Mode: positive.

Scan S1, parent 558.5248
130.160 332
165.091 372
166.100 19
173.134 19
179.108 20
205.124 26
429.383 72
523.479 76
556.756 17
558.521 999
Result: Formula candidates: C37H68NO2+, score 0.82. Top candidate: [M+H]+ of C37H67NO2. Under C37H68NO2+: main product ions: 205.124 C13H17O2+, 179.108 C11H15O2+, 165.091 C10H13O2+, 130.160 C8H20N+. Observed at 541 s.

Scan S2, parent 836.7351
521.457 157 C33H61O4+
523.472 75 C33H63O4+
537.452 224 C33H61O5+
549.488 102 C35H65O4+
563.467 254 C35H63O5+
565.483 83 C35H65O5+
577.520 109 C37H69O4+
591.499 251 C37H67O5+
593.516 27 C37H69O5+
603.532 30 C39H71O4+
619.530 251 C39H71O5+
801.706 28
819.703 113
836.734 999 precursor
Result: Likely formula C51H94O7 ([M+NH4]+, ion C51H98NO7+). Class: Glycerolipids. Observed at 547 s.

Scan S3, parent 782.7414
184.074 37
262.254 67 C18H32N+
264.269 235 C18H34N+
280.265 17 C18H34NO+
500.484 43 C34H62NO+
502.501 172 C34H64NO+
523.473 40 C36H61NO+•
551.505 14
782.740 999 precursor
Result: Likely formula C52H95NO3 ([M+H]+, ion C52H96NO3+). Observed at 565 s.

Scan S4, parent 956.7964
293.211 82 C18H29O3+
577.520 36
601.519 22
603.534 77
629.481 166 C37H66NaO6+
629.550 193
631.495 156
639.499 17 C39H68NaO5+
657.509 153 C39H70NaO6+
659.524 173
921.754 90
935.730 50
939.766 103 C57H104NaO8+ loss of NH3
956.795 999 precursor
Result: Best ion formula, uncertain: C57H107NNaO8+. This ion alone may not settle the call. Observed at 545 s.

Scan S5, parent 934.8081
277.217 37 C18H29O2+
491.373 103 C30H51O5+
577.526 29
603.536 42 C39H71O4+
605.551 321 C39H73O4+
615.499 417
617.514 298 C39H69O5+
635.522 29 C39H71O6+
643.528 27
775.646 267 C48H87O7+ loss of C9H21NO
881.762 70 C57H101O6+ loss of 2 H2O + NH3
899.772 400 C57H103O7+ loss of H2O + NH3
916.712 72
934.799 999 precursor
Result: Best ion formula, uncertain: C57H108NO8+. Observed at 548 s.

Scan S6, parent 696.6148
381.306 32
383.318 30 C23H43O4+
395.317 105 C24H43O4+
397.332 405 C24H45O4+
409.330 185 C25H45O4+
423.347 313 C26H47O4+
439.383 22
509.456 20 C32H61O4+ loss of C10H21NO2
577.520 342 C37H69O4+ loss of C5H13NO2
591.536 205 C38H71O4+ loss of C4H11NO2
605.551 98 C39H73O4+ loss of C3H9NO2
661.604 27
678.676 58
696.614 999 precursor
Result: Likely formula C42H78O6 ([M+NH4]+, ion C42H82NO6+). Class: Glycerolipids. Observed at 544 s.

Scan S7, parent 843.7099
151.112 25
277.217 401 C18H29O2+
549.489 612 C35H65O4+
561.452 470 C35H61O5+
587.468 346 C37H63O5+
589.484 295 C37H65O5+
615.500 693 C39H67O5+
843.710 999 precursor
Result: Best ion formula, uncertain: C53H95O7+. This ion alone may not settle the call. Observed at 547 s.

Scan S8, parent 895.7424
277.218 310 C18H29O2+
351.256 33
601.521 739 C39H69O4+
613.485 999 C39H65O5+
615.500 865 C39H67O5+
895.741 796 precursor
Result: Best ion formula, uncertain: C57H99O7+. Observed at 555 s.

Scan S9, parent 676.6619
250.253 36
262.253 488 C18H32N+
280.263 69 C18H34NO+
290.284 36
628.636 34
640.638 100 C44H82NO+ loss of 2 H2O
658.649 999 C44H84NO2+ loss of H2O
676.659 253 precursor
Result: A weak lead: Cer 44:2;O2, C44H85NO3, [M+H]+. Observed at 539 s.

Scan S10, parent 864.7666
279.232 41 C18H31O2+
517.425 60
519.441 37
549.487 143 C35H65O4+
551.504 357 C35H67O4+
565.483 222 C35H65O5+
577.519 134 C37H69O4+
591.499 999 C37H67O5+
593.513 72 C37H69O5+
597.487 43
599.506 38
619.531 213 C39H71O5+
847.740 197 C53H99O7+ loss of NH3
864.764 987 precursor
Result: Best ion formula, uncertain: C53H102NO7+. Observed at 568 s.

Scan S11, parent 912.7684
277.218 281 C18H29O2+
599.505 87 C39H67O4+
601.521 643 C39H69O4+
613.485 985 C39H65O5+
615.500 934 C39H67O5+
877.729 40 C57H97O6+ loss of H2O + NH3
895.742 999 C57H99O7+ loss of NH3
912.762 663 precursor
Result: Best ion formula, uncertain: C57H102NO7+. Observed at 555 s.

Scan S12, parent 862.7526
279.233 34 C18H31O2+
547.471 93 C35H63O4+
549.489 372 C35H65O4+
563.468 272 C35H63O5+
565.484 192 C35H65O5+
575.503 144 C37H67O4+
577.518 63 C37H69O4+
589.485 468 C37H65O5+
591.501 167 C37H67O5+
603.533 58 C39H71O4+
617.515 440 C39H69O5+
844.712 23
845.725 291 C53H97O7+ loss of NH3
862.751 999 precursor
Result: Likely formula C53H96O7 ([M+NH4]+, ion C53H100NO7+). Class: Glycerolipids. Observed at 555 s.

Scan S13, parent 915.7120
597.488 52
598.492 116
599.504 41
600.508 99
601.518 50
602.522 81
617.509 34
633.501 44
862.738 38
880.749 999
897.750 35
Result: Best ion formula, uncertain: C57H96NaO7+. This ion alone may not settle the call. Some main peaks are unassigned, so the spectrum may be mixed. Observed at 545 s.

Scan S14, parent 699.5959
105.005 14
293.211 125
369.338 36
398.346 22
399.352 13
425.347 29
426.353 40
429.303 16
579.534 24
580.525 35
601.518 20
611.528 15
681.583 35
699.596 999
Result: Likely inorganic or metal-containing ion. This scan alone may not settle the call. Observed at 541 s.

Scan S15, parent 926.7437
275.201 12 C18H27O2+
293.212 14 C18H29O3+
575.502 16 C37H67O4+
599.503 119 C39H67O4+
601.523 32
611.470 33 C39H63O5+
627.462 32 C39H63O6+
629.479 167 C39H65O6+
631.496 17 C39H67O6+
795.613 28 C50H83O7+ loss of C7H17NO
884.700 29 C54H94NO8+ loss of C3H6
891.707 97 C57H95O7+ loss of H2O + NH3
909.718 60 C57H97O8+ loss of NH3
926.747 999 precursor
Result: Best ion formula, uncertain: C57H100NO8+. Observed at 535 s.

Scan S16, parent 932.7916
493.389 221 C30H53O5+
533.421 181 C33H57O5+
603.535 489 C39H71O4+
604.538 156
605.542 169 C38H71NO4+•
613.484 110
615.497 320 C39H67O5+
631.491 172 C39H67O6+
632.497 442
633.501 510 C38H67NO6+•
879.743 125 C57H99O6+ loss of 2 H2O + NH3
897.754 360 C57H101O7+ loss of H2O + NH3
915.753 151
932.789 999 precursor
Result: Best ion formula, uncertain: C57H106NO8+. Observed at 540 s.

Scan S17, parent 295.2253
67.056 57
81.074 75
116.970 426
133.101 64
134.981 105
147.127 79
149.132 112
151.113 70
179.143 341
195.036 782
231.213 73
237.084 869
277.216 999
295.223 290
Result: By mass alone: 149.132 C11H17+, 133.101 C10H13+. Observed at 551 s.

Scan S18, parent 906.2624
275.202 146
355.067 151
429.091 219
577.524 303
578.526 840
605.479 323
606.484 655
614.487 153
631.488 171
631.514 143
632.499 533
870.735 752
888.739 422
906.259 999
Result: Likely siloxane background ion. This scan alone may not settle the call. Observed at 561 s.

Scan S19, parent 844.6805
184.073 585 C5H15NO4P+
195.036 999
545.452 214
547.473 351 C35H63O4+
548.475 316
549.485 257 C35H65O4+
563.470 169 C35H63O5+
564.472 288
599.502 387
616.499 681
659.594 335 C43H79O4+ loss of C5H16NO4P
703.663 283 C46H87O4+ loss of C2H8NO4P
809.694 187
827.707 756
Result: Best ion formula, uncertain: C48H95NO8P+. This spectrum alone may not be enough to confirm it. Observed at 538 s.

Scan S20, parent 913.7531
293.212 121 C18H29O3+
603.536 370 C39H71O4+
615.495 31
616.502 42
629.478 154 C39H65O6+
631.495 999 C39H67O6+
633.510 87 C39H69O6+
895.739 190 C57H99O7+ loss of H2O
896.736 44
913.752 620 precursor
Result: Best ion formula, uncertain: C57H101O8+. Observed at 542 s.

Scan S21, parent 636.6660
268.301 290 C18H38N+
286.311 50 C18H40NO+
368.390 102 C24H50NO+
618.657 341 C42H84NO+ loss of H2O
636.667 999 precursor
Result: [M+H]+ of C42H85NO2; a weak lead is N-[(2S,3R)-3-hydroxyoctadecan-2-yl]tetracosanamide, CCCCCCCCCCCCCCCCCCCCCCCC(=O)NC(C)C(O)CCCCCCCCCCCCCCC or something close to it. Observed at 559 s.
Ranked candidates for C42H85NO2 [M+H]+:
N-[(2S,3R)-3-hydroxyoctadecan-2-yl]tetracosanamide, CCCCCCCCCCCCCCCCCCCCCCCC(=O)NC(C)C(O)CCCCCCCCCCCCCCC: 53%
N-(1-hydroxyoctadecan-2-yl)tetracosanamide, CCCCCCCCCCCCCCCCCCCCCCCC(=O)NC(CO)CCCCCCCCCCCCCCCC: 5%
not listed: 42%

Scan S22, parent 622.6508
97.101 12
161.132 12
254.283 24
264.268 15 C18H34N+
268.299 250 C18H38N+
277.225 25
286.318 20
354.371 140
412.380 12
587.488 15
604.526 34
604.639 341 C41H82NO+ loss of H2O
615.498 30
622.649 999 precursor
Result: Likely formula C41H83NO2 ([M+H]+, ion C41H84NO2+). This scan alone may not settle the call. Observed at 549 s.

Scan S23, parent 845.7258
277.217 263 C18H29O2+
551.505 359 C35H67O4+
561.453 41 C35H61O5+
589.484 999 C37H65O5+
617.514 46 C39H69O5+
845.724 811 precursor
Result: Best ion formula, uncertain: C53H97O7+. Observed at 565 s.

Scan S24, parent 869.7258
277.217 318 C18H29O2+
575.504 619 C37H67O4+
587.467 64 C37H63O5+
589.483 635 C37H65O5+
613.483 999 C39H65O5+
615.498 77 C39H67O5+
869.724 579 precursor
Result: Best ion formula, uncertain: C55H97O7+. Observed at 552 s.

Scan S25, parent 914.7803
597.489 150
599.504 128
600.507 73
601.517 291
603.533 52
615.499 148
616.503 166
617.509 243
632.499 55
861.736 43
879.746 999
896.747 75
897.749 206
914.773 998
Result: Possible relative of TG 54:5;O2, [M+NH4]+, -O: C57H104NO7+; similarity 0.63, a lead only. Mass differences fit NH3 to 897.749, H2O + NH3 to 879.746. Observed at 548 s.

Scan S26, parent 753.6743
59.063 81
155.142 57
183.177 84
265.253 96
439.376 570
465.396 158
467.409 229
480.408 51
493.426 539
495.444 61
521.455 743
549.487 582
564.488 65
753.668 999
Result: Formula candidates: C45H89N2O6+, score 0.34. Observed at 567 s.

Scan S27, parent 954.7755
293.211 52 C18H29O3+
575.505 29 C37H67O4+
599.505 29 C39H67O4+
601.519 138 C39H69O4+
605.477 93 C37H65O6+
627.534 107 C41H71O4+
631.493 45 C39H67O6+
655.495 67 C41H67O6+
657.511 65 C41H69O6+
681.507 119 C43H69O6+
919.741 87 C59H99O7+ loss of H2O + NH3
936.759 32
937.755 93 C59H101O8+ loss of NH3
954.773 999 precursor
Result: Best ion formula, uncertain: C59H104NO8+. Observed at 535 s.

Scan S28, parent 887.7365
293.212 204 C18H29O3+
577.520 482 C37H69O4+
589.480 48 C37H65O5+
590.486 82
600.507 31
605.478 639 C37H65O6+
616.501 33
631.493 999 C39H67O6+
869.725 222 C55H97O7+ loss of H2O
870.725 38
887.738 688 precursor
Result: Best ion formula, uncertain: C55H99O8+. This ion alone may not settle the call. Observed at 540 s.

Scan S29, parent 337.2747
79.058 37
81.073 39
119.087 33
133.102 40 C10H13+
135.117 64 C10H15+
149.133 35
151.112 107 C10H15O+ loss of C11H22O2
161.131 35
179.143 180 C12H19O+ loss of C9H18O2
231.210 40 C17H27+ loss of C4H10O3
259.204 36
277.217 999 C18H29O2+ loss of C3H8O
295.226 139 C18H31O3+ loss of C3H6
337.276 602 precursor
Result: Probably FA 21:3;O, C21H36O3, as [M+H]+. Observed at 566 s.

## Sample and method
Study organism: Homo sapiens/Rattus norvegicus
Method: QTOF positive mode
Study: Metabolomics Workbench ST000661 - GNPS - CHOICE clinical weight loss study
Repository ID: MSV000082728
